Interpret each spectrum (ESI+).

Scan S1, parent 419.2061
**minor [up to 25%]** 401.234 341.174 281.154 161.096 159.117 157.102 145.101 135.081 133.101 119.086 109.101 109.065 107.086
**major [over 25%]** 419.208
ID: Tentative composition C23H31O7+. Retention 524 s.
Peak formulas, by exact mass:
  107.086 C8H11+
  109.065 C7H9O+
  109.101 C8H13+
  119.086 C9H11+
  133.101 C10H13+
  135.081 C9H11O+
  145.101 C11H13+
  157.102 C12H13+
  159.117 C12H15+
  161.096 C11H13O+
  281.154 C19H21O2+ loss of C4H10O5
  341.174 C21H25O4+ loss of C2H6O3
  419.208 precursor

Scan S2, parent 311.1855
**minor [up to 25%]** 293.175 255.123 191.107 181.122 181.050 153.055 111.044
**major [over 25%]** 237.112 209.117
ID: Ion C17H27O5+, likely [M+H]+ of C17H26O5; structure open. Retention 554 s.
Peak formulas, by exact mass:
  111.044 C6H7O2+
  153.055 C8H9O3+ loss of C9H18O2
  181.050 C9H9O4+ loss of C8H18O
  191.107 C12H15O2+ loss of C5H12O3
  209.117 C12H17O3+ loss of C5H10O2
  237.112 C13H17O4+ loss of C4H10O
  255.123 C13H19O5+ loss of C4H8
  293.175 C17H25O4+ loss of H2O

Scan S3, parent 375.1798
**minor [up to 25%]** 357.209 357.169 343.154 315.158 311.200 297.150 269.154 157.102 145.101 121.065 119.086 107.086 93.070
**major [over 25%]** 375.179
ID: Ion formula C21H27O6+; adduct and structure open. Retention 526 s.
Peak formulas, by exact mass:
  93.070 C7H9+
  107.086 C8H11+
  119.086 C9H11+
  121.065 C8H9O+
  145.101 C11H13+
  157.102 C12H13+
  269.154 C18H21O2+ loss of C3H6O4
  297.150 C19H21O3+ loss of C2H6O3
  315.158 C19H23O4+ loss of C2H4O2
  343.154 C20H23O5+ loss of CH4O
  357.169 C21H25O5+ loss of H2O
  375.179 precursor

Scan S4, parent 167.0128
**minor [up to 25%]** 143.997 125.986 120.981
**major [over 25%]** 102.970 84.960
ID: Reads as inorganic or metal-containing ion. Retention 551 s.

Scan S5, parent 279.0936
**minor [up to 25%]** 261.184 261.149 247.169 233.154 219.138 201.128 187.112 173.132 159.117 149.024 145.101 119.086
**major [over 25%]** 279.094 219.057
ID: Ion formula C18H16OP+; adduct and structure open. A better scan would help confirm this. Retention 548 s.

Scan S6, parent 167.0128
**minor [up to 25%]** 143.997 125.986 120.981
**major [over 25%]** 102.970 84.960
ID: Reads as inorganic or metal-containing ion. Retention 503 s.

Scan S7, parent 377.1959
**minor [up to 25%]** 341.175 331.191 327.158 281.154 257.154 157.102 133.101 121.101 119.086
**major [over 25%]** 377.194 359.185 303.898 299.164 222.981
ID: Ion C21H29O6+, likely [M+H]+ of C21H28O6; structure open. Likely class: Prenol lipids. Retention 538 s.
Peak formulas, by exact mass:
  119.086 C9H11+
  121.101 C9H13+
  133.101 C10H13+
  157.102 C12H13+
  257.154 C17H21O2+ loss of C4H8O4
  281.154 C19H21O2+ loss of C2H8O4
  299.164 C19H23O3+ loss of C2H6O3
  331.191 C20H27O4+ loss of CH2O2
  341.175 C21H25O4+ loss of 2 H2O
  359.185 C21H27O5+ loss of H2O
  377.194 precursor

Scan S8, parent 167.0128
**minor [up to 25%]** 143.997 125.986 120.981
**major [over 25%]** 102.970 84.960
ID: Reads as inorganic or metal-containing ion. Retention 557 s.

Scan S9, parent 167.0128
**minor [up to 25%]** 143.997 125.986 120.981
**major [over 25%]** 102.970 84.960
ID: Reads as inorganic or metal-containing ion. Retention 533 s.

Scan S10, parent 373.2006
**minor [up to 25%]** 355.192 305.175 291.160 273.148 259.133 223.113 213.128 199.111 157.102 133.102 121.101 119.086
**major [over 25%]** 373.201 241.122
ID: Tentative composition C22H29O5+. Retention 519 s.
Peak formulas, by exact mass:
  119.086 C9H11+
  121.101 C9H13+
  133.102 C10H13+
  157.102 C12H13+
  199.111 C14H15O+ loss of C8H14O4
  213.128 C15H17O+ loss of C7H12O4
  223.113 C16H15O+ loss of C6H14O4
  241.122 C16H17O2+ loss of C6H12O3
  259.133 C16H19O3+ loss of C6H10O2
  291.160 C17H23O4+ loss of C5H6O
  305.175 C18H25O4+ loss of C4H4O
  355.192 C22H27O4+ loss of H2O
  373.201 precursor

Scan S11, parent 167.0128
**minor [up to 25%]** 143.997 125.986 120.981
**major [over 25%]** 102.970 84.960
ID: Reads as inorganic or metal-containing ion. Retention 521 s.

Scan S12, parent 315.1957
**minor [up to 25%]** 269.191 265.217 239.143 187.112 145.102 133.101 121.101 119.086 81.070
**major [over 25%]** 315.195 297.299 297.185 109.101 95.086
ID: Ion formula C20H27O3+; adduct and structure open. Retention 608 s.
Peak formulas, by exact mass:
  81.070 C6H9+
  95.086 C7H11+
  109.101 C8H13+
  119.086 C9H11+ loss of C11H16O3
  121.101 C9H13+ loss of C11H14O3
  133.101 C10H13+ loss of C10H14O3
  145.102 C11H13+ loss of C9H14O3
  187.112 C13H15O+ loss of C7H12O2
  239.143 C17H19O+ loss of C3H8O2
  269.191 C19H25O+ loss of CH2O2
  297.185 C20H25O2+ loss of H2O
  315.195 precursor

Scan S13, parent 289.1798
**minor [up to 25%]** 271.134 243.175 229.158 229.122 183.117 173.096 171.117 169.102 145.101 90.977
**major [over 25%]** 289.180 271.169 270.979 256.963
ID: Ion formula C18H25O3+; adduct and structure open. Retention 529 s.
Peak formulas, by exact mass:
  145.101 C11H13+ loss of C7H12O3
  169.102 C13H13+ loss of C5H12O3
  171.117 C13H15+ loss of C5H10O3
  173.096 C12H13O+ loss of C6H12O2
  183.117 C14H15+ loss of C4H10O3
  229.122 C15H17O2+ loss of C3H8O
  229.158 C16H21O+ loss of C2H4O2
  243.175 C17H23O+ loss of CH2O2
  271.169 C18H23O2+ loss of H2O
  289.180 precursor

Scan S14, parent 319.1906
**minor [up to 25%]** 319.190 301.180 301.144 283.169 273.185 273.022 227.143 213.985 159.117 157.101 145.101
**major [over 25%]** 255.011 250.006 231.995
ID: Ion formula C19H27O4+; adduct and structure open. Some main peaks are unassigned, so the spectrum may be mixed. Retention 508 s.

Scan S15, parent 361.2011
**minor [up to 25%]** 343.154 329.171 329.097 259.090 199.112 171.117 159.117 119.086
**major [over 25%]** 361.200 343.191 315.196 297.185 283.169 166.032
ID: Ion formula C21H29O5+; adduct and structure open. Retention 525 s.
Structure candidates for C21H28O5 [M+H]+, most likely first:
  Cortisone, CC12CCC(=O)C=C1CCC1C2C(=O)CC2(C)C1CCC2(O)C(=O)CO 0.04
  15-Methoxymkapwanin, COC1C=C(CCC2(C)C(C)CCC34COC(=O)C3=CCCC42)C(=O)O1 0.04
  COC1C=C(CCC2(C)C(C)CC3OC(=O)C4=CCCC2C43C)C(=O)O1 0.04
  not listed 0.88
Peak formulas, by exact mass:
  119.086 C9H11+
  159.117 C12H15+
  171.117 C13H15+ loss of C8H14O5
  199.112 C14H15O+ loss of C7H14O4
  283.169 C19H23O2+ loss of C2H6O3
  297.185 C20H25O2+ loss of CH2O2 + H2O
  315.196 C20H27O3+ loss of CH2O2
  343.191 C21H27O4+ loss of H2O
  361.200 precursor

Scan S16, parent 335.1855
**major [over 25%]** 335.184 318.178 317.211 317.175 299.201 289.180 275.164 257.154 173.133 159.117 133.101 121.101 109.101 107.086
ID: Ion formula C19H27O5+; adduct and structure open. Retention 571 s.
Peak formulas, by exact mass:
  107.086 C8H11+
  109.101 C8H13+
  121.101 C9H13+
  133.101 C10H13+
  159.117 C12H15+ loss of C7H12O5
  173.133 C13H17+ loss of C6H10O5
  257.154 C17H21O2+ loss of C2H6O3
  275.164 C17H23O3+ loss of C2H4O2
  289.180 C18H25O3+ loss of CH2O2
  317.175 C19H25O4+ loss of H2O
  335.184 precursor

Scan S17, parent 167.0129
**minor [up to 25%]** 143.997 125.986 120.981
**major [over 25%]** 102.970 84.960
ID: Reads as inorganic or metal-containing ion. Retention 546 s.

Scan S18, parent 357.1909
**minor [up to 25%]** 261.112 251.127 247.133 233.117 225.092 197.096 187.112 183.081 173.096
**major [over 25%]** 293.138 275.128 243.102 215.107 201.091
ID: Ion C18H29O7+, likely [M+H]+ of C18H28O7; structure open. Retention 502 s.
Peak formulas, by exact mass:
  173.096 C12H13O+ loss of C6H16O6
  183.081 C13H11O+ loss of C5H18O6
  187.112 C13H15O+ loss of C5H14O6
  225.092 C15H13O2+ loss of C3H16O5
  243.102 C15H15O3+ loss of C3H14O4
  247.133 C15H19O3+ loss of C3H10O4
  251.127 C14H19O4+ loss of C4H10O3
  261.112 C15H17O4+ loss of C3H12O3
  275.128 C16H19O4+ loss of C2H10O3
  293.138 C16H21O5+ loss of C2H8O2

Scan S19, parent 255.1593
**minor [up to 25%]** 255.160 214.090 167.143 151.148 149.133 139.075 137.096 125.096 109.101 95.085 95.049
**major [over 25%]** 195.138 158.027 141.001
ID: Ion C14H23O4+, likely [M+H]+ of C14H22O4; structure open. Retention 507 s.
Peak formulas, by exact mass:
  95.049 C6H7O+ loss of C8H16O3
  95.085 C7H11+ loss of C7H12O4
  109.101 C8H13+ loss of C6H10O4
  125.096 C8H13O+ loss of C6H10O3
  137.096 C9H13O+ loss of C5H10O3
  139.075 C8H11O2+ loss of C6H12O2
  149.133 C11H17+ loss of C3H6O4
  151.148 C11H19+ loss of C3H4O4
  167.143 C11H19O+ loss of C3H4O3
  195.138 C12H19O2+ loss of C2H4O2
  255.160 precursor

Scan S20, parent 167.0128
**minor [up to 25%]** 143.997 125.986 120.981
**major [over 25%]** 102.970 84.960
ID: Reads as inorganic or metal-containing ion. Retention 575 s.

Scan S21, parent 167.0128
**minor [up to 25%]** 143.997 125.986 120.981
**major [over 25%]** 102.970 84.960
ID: Reads as inorganic or metal-containing ion. Retention 515 s.

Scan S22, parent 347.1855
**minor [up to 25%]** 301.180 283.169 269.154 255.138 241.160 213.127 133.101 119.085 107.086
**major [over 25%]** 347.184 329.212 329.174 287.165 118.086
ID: Ion formula C20H27O5+; adduct and structure open. Retention 566 s.
Peak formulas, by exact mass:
  107.086 C8H11+
  119.085 C9H11+
  133.101 C10H13+
  213.127 C15H17O+ loss of C5H10O4
  255.138 C17H19O2+ loss of C3H8O3
  269.154 C18H21O2+ loss of C2H6O3
  283.169 C19H23O2+ loss of CH2O2 + H2O
  287.165 C18H23O3+ loss of C2H4O2
  301.180 C19H25O3+ loss of CH2O2
  329.174 C20H25O4+ loss of H2O
  347.184 precursor

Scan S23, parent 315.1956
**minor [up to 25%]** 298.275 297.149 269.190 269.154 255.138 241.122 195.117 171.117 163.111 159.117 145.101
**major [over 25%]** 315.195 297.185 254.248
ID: Ion formula C20H27O3+; adduct and structure open. Retention 569 s.

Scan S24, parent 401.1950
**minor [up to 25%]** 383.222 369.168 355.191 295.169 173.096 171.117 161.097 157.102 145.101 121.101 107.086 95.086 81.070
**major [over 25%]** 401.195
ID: Tentative composition C23H29O6+. A better scan would help confirm this. Retention 541 s.
Peak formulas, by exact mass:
  81.070 C6H9+
  95.086 C7H11+
  107.086 C8H11+
  121.101 C9H13+
  145.101 C11H13+
  157.102 C12H13+
  161.097 C11H13O+
  171.117 C13H15+
  173.096 C12H13O+
  295.169 C20H23O2+ loss of C3H6O4
  355.191 C22H27O4+ loss of CH2O2
  401.195 precursor

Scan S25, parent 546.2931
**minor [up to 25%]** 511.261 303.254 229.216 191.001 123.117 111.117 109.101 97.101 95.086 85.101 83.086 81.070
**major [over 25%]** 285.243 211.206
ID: A weak lead: SQMG 14:0, C23H44O11S, [M+NH4]+. Retention 578 s.
Peak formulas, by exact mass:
  81.070 C6H9+
  83.086 C6H11+
  85.101 C6H13+
  95.086 C7H11+
  97.101 C7H13+
  109.101 C8H13+
  123.117 C9H15+
  211.206 C14H27O+
  229.216 C14H29O2+
  285.243 C17H33O3+
  303.254 C17H35O4+

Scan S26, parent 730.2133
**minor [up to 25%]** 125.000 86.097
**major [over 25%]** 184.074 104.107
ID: Small ions: 104.107 C5H14NO+, 86.097 C5H12N+. Ranked ion formulas (unconfirmed): C36H37NNaO14+ (93% of fragment height). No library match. Retention 613 s.

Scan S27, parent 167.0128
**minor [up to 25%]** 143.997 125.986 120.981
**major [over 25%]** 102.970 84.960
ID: Reads as inorganic or metal-containing ion. Retention 527 s.

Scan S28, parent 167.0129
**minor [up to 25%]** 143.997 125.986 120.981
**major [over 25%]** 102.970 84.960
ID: Reads as inorganic or metal-containing ion. Retention 509 s.

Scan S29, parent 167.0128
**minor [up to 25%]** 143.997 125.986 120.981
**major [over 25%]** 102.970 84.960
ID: Reads as inorganic or metal-containing ion. Retention 564 s.

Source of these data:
Source given for the study: environmental samples
Instrument: Q Exactive
Material: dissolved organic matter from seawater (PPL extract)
Extract: solid phase extraction (PPL), methanol
Method: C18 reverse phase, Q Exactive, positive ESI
Study: Lab ETNP 2017 and 2018
Keywords: DOM, marine metabolomes
Repository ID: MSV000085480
